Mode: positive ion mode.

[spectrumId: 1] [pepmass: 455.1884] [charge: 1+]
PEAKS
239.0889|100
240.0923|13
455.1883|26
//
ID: Reads as metal adduct ion. RT 2.3 min.

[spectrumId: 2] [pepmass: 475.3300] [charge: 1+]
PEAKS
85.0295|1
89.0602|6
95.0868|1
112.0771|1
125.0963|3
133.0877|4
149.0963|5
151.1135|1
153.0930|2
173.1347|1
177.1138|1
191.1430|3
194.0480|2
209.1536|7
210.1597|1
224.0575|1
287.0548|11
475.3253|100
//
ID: Fragments with one fitting formula: 149.0963 C10H13O+, 125.0963 C8H13O+, 89.0602 C4H9O2+. No confident formula. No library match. RT 2.3 min.

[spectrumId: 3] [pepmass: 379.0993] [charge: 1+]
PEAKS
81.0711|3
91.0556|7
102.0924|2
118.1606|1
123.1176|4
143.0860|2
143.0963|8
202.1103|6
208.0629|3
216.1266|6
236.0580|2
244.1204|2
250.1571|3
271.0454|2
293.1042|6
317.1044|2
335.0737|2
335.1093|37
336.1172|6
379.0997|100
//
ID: Losses from the precursor: CO2 to 335.1093. Composition C16H20NaO9+; not identified further. Another ion of the same compound would help confirm this. RT 2.3 min.

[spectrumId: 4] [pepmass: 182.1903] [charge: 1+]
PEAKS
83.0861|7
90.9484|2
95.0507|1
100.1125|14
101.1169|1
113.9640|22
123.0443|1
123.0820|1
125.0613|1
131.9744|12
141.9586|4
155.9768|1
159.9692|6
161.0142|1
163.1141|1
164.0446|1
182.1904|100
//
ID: Composition C12H24N+; not identified further. RT 2.4 min.

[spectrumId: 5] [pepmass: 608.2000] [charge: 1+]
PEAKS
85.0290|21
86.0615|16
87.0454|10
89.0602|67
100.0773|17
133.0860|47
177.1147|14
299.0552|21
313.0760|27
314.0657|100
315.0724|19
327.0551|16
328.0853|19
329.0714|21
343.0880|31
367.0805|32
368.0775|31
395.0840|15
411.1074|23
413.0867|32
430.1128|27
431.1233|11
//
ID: Fragments with one fitting formula: 133.0860 C6H13O3+, 89.0602 C4H9O2+, 85.0290 C4H5O2+. Formula candidates: C28H34NO14+, score 0.28. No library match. RT 2.4 min.

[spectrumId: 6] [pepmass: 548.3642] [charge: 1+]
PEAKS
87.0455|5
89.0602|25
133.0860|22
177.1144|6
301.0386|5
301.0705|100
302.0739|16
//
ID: Fragments: 133.0860 C6H13O3+, 89.0602 C4H9O2+. Ion formula probably C24H54NO12+. RT 2.4 min.

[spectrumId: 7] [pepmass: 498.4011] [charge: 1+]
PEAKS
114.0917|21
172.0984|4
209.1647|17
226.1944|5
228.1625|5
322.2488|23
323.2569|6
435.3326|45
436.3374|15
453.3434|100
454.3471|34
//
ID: Losses from the precursor: C2H7N to 453.3434. Fragments with one fitting formula: 114.0917 C6H12NO+. No confident formula. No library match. RT 2.4 min.

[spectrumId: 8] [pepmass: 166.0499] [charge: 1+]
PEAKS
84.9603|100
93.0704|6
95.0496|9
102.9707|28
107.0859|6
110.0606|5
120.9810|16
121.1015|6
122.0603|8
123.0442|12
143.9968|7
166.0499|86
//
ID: Probably not a sample metabolite as such: calcium adduct ion, CaC2H12N3O3+. RT 2.4 min.

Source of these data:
Organism: Zea mays
MS platform: Q-Exactive
Method: Q-Exactive LC-MS/MS
Health: infected
Title: 3D-Maize I
